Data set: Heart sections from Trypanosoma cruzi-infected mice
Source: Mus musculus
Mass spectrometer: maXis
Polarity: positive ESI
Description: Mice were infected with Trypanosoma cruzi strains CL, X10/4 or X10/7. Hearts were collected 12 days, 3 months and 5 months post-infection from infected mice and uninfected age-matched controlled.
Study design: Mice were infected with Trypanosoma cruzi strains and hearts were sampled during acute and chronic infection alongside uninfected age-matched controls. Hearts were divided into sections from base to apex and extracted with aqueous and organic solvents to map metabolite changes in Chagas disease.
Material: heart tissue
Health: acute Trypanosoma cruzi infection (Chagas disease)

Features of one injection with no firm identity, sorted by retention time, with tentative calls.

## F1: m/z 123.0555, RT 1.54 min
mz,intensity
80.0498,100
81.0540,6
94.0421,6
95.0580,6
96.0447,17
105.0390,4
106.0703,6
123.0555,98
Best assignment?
Likely Nicotinamide, NC(=O)c1cccnc1 (C6H6N2O, [M+H]+). Confidence 0.86.
Assigned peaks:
  80.0498 = C5H6N+ (HNCO lost)
  96.0447 = C5H6NO+ (HCN lost)
  123.0555 = precursor
Structure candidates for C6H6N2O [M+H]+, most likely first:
  0.86 Nicotinamide, NC(=O)c1cccnc1
  0.14 other

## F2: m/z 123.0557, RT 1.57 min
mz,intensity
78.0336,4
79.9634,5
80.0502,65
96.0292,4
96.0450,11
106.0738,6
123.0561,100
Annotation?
Likely Nicotinamide, NC(=O)c1cccnc1 (C6H6N2O, [M+H]+). Class: Pyridines and derivatives. Confidence 0.87.
Assigned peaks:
  78.0336 = C5H4N+ (CH3NO lost)
  80.0502 = C5H6N+ (HNCO lost)
  96.0450 = C5H6NO+ (HCN lost)
  123.0561 = precursor
Structure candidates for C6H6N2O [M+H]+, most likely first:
  0.87 Nicotinamide, NC(=O)c1cccnc1
  0.13 other

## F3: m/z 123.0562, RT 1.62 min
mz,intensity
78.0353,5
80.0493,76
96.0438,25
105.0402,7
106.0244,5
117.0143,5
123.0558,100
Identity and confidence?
Likely Nicotinamide, NC(=O)c1cccnc1 (C6H6N2O, [M+H]+). Class: Pyridines and derivatives. A better scan would help confirm this. Confidence 0.79.
Assigned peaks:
  78.0353 = C5H4N+ (CH3NO lost)
  80.0493 = C5H6N+ (HNCO lost)
  96.0438 = C5H6NO+ (HCN lost)
  123.0558 = precursor
Structure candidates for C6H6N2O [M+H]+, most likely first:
  0.79 Nicotinamide, NC(=O)c1cccnc1
  0.21 other

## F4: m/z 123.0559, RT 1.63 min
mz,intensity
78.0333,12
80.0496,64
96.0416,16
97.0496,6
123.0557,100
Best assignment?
Likely Nicotinamide, NC(=O)c1cccnc1 (C6H6N2O, [M+H]+). Confidence 0.90.
Assigned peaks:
  78.0333 = C5H4N+ (CH3NO lost)
  80.0496 = C5H6N+ (HNCO lost)
  123.0557 = precursor
Structure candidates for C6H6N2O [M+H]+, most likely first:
  0.90 Nicotinamide, NC(=O)c1cccnc1
  0.10 other

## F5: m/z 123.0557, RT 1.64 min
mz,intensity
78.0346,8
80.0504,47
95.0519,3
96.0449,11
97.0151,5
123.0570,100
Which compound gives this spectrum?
Likely Nicotinamide, NC(=O)c1cccnc1 (C6H6N2O, [M+H]+). Confidence 0.89.
Assigned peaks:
  78.0346 = C5H4N+ (CH3NO lost)
  80.0504 = C5H6N+ (HNCO lost)
  96.0449 = C5H6NO+ (HCN lost)
  123.0570 = precursor
Structure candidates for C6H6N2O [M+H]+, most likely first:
  0.89 Nicotinamide, NC(=O)c1cccnc1
  0.11 other

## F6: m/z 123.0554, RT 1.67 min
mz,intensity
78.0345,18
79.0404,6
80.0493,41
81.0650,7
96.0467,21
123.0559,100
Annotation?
Likely Nicotinamide, NC(=O)c1cccnc1 (C6H6N2O, [M+H]+). Confidence 0.89.
Assigned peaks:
  78.0345 = C5H4N+ (CH3NO lost)
  80.0493 = C5H6N+ (HNCO lost)
  123.0559 = precursor
Structure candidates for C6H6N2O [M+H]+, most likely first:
  0.89 Nicotinamide, NC(=O)c1cccnc1
  0.11 other

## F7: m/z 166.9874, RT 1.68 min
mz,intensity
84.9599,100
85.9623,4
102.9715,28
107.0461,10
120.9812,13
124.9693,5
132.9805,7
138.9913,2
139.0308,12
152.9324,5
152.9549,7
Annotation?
Reads as inorganic or metal-containing ion. Confidence 0.80.

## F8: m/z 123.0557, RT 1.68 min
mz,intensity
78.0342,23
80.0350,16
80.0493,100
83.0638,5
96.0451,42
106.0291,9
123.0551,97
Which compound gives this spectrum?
Likely Nicotinamide, NC(=O)c1cccnc1 (C6H6N2O, [M+H]+). Confidence 0.89.
Assigned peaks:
  78.0342 = C5H4N+ (CH3NO lost)
  80.0493 = C5H6N+ (HNCO lost)
  96.0451 = C5H6NO+ (HCN lost)
  106.0291 = C6H4NO+ (NH3 lost)
  123.0551 = precursor
Structure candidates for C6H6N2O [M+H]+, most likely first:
  0.89 Nicotinamide, NC(=O)c1cccnc1
  0.11 other

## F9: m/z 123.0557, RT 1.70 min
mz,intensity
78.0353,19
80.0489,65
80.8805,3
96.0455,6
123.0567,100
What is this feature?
Likely Nicotinamide, NC(=O)c1cccnc1 (C6H6N2O, [M+H]+). Confidence 0.89.
Assigned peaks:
  78.0353 = C5H4N+ (CH3NO lost)
  80.0489 = C5H6N+ (HNCO lost)
  96.0455 = C5H6NO+ (HCN lost)
  123.0567 = precursor
Structure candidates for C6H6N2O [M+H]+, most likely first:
  0.89 Nicotinamide, NC(=O)c1cccnc1
  0.11 other

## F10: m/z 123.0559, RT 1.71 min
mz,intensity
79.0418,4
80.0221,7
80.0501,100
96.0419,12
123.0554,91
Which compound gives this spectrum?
Tentatively Nicotinamide, NC(=O)c1cccnc1 or a related isomer (C6H6N2O, [M+H]+). Confidence 0.52.
Assigned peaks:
  80.0501 = C5H6N+ (HNCO lost)
  123.0554 = precursor
Structure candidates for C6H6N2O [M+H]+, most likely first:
  0.48 Nicotinamide, NC(=O)c1cccnc1
  0.24 Isonicotinamide, NC(=O)c1ccncc1
  0.28 other

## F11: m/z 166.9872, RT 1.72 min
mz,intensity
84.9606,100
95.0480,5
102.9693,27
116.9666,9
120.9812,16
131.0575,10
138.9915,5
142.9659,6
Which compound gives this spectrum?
Reads as inorganic or metal-containing ion. Confidence 0.80.

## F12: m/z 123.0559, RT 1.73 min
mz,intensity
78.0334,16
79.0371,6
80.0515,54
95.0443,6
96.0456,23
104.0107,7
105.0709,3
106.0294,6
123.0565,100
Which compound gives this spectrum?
Likely Nicotinamide, NC(=O)c1cccnc1 (C6H6N2O, [M+H]+). Confidence 0.89.
Assigned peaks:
  78.0334 = C5H4N+ (CH3NO lost)
  80.0515 = C5H6N+ (HNCO lost)
  96.0456 = C5H6NO+ (HCN lost)
  106.0294 = C6H4NO+ (NH3 lost)
  123.0565 = precursor
Structure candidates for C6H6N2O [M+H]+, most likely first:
  0.89 Nicotinamide, NC(=O)c1cccnc1
  0.11 other

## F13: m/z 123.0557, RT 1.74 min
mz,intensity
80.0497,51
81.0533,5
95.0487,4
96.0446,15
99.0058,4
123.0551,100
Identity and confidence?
Likely Nicotinamide, NC(=O)c1cccnc1 (C6H6N2O, [M+H]+). Confidence 0.87.
Assigned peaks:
  80.0497 = C5H6N+ (HNCO lost)
  96.0446 = C5H6NO+ (HCN lost)
  123.0551 = precursor
Structure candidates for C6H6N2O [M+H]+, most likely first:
  0.87 Nicotinamide, NC(=O)c1cccnc1
  0.13 other

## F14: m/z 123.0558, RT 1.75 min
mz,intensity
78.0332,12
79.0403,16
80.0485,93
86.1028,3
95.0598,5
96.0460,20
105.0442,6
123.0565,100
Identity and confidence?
Likely Nicotinamide, NC(=O)c1cccnc1 (C6H6N2O, [M+H]+). Confidence 0.89.
Assigned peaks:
  78.0332 = C5H4N+ (CH3NO lost)
  80.0485 = C5H6N+ (HNCO lost)
  95.0598 = C5H7N2+ (CO lost)
  96.0460 = C5H6NO+ (HCN lost)
  105.0442 = C6H5N2+ (H2O lost)
  123.0565 = precursor
Structure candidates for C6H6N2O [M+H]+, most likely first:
  0.89 Nicotinamide, NC(=O)c1cccnc1
  0.11 other

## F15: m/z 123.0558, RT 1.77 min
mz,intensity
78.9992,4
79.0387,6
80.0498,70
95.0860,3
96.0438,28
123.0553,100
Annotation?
Ion C6H7N2O+, likely [M+H]+ of C6H6N2O; structure open. Confidence 0.85.
Assigned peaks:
  80.0498 = C5H6N+ (HNCO lost)
  96.0438 = C5H6NO+ (HCN lost)
  123.0553 = precursor
Structure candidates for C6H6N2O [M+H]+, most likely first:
  0.14 Nicotinamide, NC(=O)c1cccnc1
  0.12 Isonicotinamide, NC(=O)c1ccncc1
  0.74 other

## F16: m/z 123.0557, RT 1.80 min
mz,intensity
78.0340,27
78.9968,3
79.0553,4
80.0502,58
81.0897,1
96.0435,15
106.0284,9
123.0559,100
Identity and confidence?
Likely Nicotinamide, NC(=O)c1cccnc1 (C6H6N2O, [M+H]+). Confidence 0.89.
Assigned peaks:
  78.0340 = C5H4N+ (CH3NO lost)
  80.0502 = C5H6N+ (HNCO lost)
  96.0435 = C5H6NO+ (HCN lost)
  106.0284 = C6H4NO+ (NH3 lost)
  123.0559 = precursor
Structure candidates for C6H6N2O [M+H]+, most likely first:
  0.89 Nicotinamide, NC(=O)c1cccnc1
  0.11 other

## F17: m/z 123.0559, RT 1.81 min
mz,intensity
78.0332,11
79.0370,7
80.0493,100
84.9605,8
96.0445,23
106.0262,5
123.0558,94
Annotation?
Likely Nicotinamide, NC(=O)c1cccnc1 (C6H6N2O, [M+H]+). Confidence 0.90.
Assigned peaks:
  78.0332 = C5H4N+ (CH3NO lost)
  80.0493 = C5H6N+ (HNCO lost)
  96.0445 = C5H6NO+ (HCN lost)
  123.0558 = precursor
Structure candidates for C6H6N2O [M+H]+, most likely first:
  0.90 Nicotinamide, NC(=O)c1cccnc1
  0.10 other

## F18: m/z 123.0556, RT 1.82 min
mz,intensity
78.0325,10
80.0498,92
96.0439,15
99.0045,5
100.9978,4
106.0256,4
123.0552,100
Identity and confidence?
Likely Nicotinamide, NC(=O)c1cccnc1 (C6H6N2O, [M+H]+). Confidence 0.89.
Assigned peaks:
  78.0325 = C5H4N+ (CH3NO lost)
  80.0498 = C5H6N+ (HNCO lost)
  96.0439 = C5H6NO+ (HCN lost)
  123.0552 = precursor
Structure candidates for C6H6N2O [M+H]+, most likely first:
  0.89 Nicotinamide, NC(=O)c1cccnc1
  0.11 other

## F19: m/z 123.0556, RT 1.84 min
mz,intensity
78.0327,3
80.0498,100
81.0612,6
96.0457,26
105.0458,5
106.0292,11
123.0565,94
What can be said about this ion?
Likely Nicotinamide, NC(=O)c1cccnc1 (C6H6N2O, [M+H]+). Confidence 0.89.
Assigned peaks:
  80.0498 = C5H6N+ (HNCO lost)
  96.0457 = C5H6NO+ (HCN lost)
  105.0458 = C6H5N2+ (H2O lost)
  106.0292 = C6H4NO+ (NH3 lost)
  123.0565 = precursor
Structure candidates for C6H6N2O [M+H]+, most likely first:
  0.89 Nicotinamide, NC(=O)c1cccnc1
  0.11 other

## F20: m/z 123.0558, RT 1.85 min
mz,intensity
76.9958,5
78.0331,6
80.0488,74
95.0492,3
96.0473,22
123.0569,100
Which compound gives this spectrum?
Likely Nicotinamide, NC(=O)c1cccnc1 (C6H6N2O, [M+H]+). Class: Pyridines and derivatives. Confidence 0.89.
Assigned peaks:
  78.0331 = C5H4N+ (CH3NO lost)
  80.0488 = C5H6N+ (HNCO lost)
  123.0569 = precursor
Structure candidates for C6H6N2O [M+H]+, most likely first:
  0.89 Nicotinamide, NC(=O)c1cccnc1
  0.11 other

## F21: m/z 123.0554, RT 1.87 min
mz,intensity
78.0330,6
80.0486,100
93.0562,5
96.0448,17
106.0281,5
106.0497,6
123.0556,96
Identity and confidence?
Likely Nicotinamide, NC(=O)c1cccnc1 (C6H6N2O, [M+H]+). Confidence 0.89.
Assigned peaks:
  78.0330 = C5H4N+ (CH3NO lost)
  80.0486 = C5H6N+ (HNCO lost)
  96.0448 = C5H6NO+ (HCN lost)
  106.0281 = C6H4NO+ (NH3 lost)
  123.0556 = precursor
Structure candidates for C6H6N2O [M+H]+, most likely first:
  0.89 Nicotinamide, NC(=O)c1cccnc1
  0.11 other

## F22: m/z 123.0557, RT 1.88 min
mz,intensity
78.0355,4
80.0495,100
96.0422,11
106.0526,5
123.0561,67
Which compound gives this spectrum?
Likely Nicotinamide, NC(=O)c1cccnc1 (C6H6N2O, [M+H]+). Confidence 0.88.
Assigned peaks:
  80.0495 = C5H6N+ (HNCO lost)
  123.0561 = precursor
Structure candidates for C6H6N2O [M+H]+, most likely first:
  0.88 Nicotinamide, NC(=O)c1cccnc1
  0.12 other

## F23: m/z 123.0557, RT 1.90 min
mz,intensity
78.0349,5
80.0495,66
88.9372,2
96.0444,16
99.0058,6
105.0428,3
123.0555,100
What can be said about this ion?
Likely Nicotinamide, NC(=O)c1cccnc1 (C6H6N2O, [M+H]+). Confidence 0.89.
Assigned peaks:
  78.0349 = C5H4N+ (CH3NO lost)
  80.0495 = C5H6N+ (HNCO lost)
  96.0444 = C5H6NO+ (HCN lost)
  123.0555 = precursor
Structure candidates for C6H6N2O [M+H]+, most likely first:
  0.89 Nicotinamide, NC(=O)c1cccnc1
  0.11 other

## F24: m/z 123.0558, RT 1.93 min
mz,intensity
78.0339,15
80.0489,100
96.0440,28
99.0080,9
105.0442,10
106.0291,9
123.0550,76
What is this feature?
Likely Nicotinamide, NC(=O)c1cccnc1 (C6H6N2O, [M+H]+). Confidence 0.90.
Assigned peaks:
  78.0339 = C5H4N+ (CH3NO lost)
  80.0489 = C5H6N+ (HNCO lost)
  96.0440 = C5H6NO+ (HCN lost)
  105.0442 = C6H5N2+ (H2O lost)
  106.0291 = C6H4NO+ (NH3 lost)
  123.0550 = precursor
Structure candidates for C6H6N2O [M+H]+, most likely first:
  0.90 Nicotinamide, NC(=O)c1cccnc1
  0.10 other

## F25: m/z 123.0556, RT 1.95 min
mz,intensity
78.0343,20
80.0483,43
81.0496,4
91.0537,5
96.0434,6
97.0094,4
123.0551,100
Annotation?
Likely Nicotinamide, NC(=O)c1cccnc1 (C6H6N2O, [M+H]+). Confidence 0.89.
Assigned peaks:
  78.0343 = C5H4N+ (CH3NO lost)
  80.0483 = C5H6N+ (HNCO lost)
  96.0434 = C5H6NO+ (HCN lost)
  123.0551 = precursor
Structure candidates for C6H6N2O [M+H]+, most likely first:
  0.89 Nicotinamide, NC(=O)c1cccnc1
  0.11 other
